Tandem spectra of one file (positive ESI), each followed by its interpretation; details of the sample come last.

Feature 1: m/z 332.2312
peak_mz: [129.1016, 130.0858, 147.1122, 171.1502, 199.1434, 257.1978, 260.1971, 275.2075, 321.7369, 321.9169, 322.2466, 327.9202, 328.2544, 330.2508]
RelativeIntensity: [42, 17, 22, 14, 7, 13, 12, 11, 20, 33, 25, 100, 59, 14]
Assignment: Mass differences fit C2H5NO2 to 257.1978. By mass alone: 171.1502 C9H19N2O+. It comes off at 6.2 min.

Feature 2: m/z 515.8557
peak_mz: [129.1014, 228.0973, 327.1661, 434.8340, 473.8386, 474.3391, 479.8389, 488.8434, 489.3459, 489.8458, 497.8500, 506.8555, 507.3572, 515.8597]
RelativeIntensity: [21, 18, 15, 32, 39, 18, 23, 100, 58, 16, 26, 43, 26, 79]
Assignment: Mass differences fit HCN to 488.8434, 2 H2O to 479.8389. It comes off at 6.2 min.

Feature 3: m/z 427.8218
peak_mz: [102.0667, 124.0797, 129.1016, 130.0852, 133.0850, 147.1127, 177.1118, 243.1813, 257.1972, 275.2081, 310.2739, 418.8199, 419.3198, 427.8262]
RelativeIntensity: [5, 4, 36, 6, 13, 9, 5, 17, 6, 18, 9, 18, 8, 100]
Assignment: Unassigned. It comes off at 6.3 min.

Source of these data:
Source: Photorhabdus or Xenorhabdus
Instrument: impact
Study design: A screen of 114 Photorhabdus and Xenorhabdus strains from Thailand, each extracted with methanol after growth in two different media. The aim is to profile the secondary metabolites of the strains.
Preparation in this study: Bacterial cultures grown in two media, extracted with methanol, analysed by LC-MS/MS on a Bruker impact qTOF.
Method: Bruker impact qTOF LC-MS/MS
Extract: methanol
Material: bacterial culture extract
Project: PhotoXeno Thai screen
Accession: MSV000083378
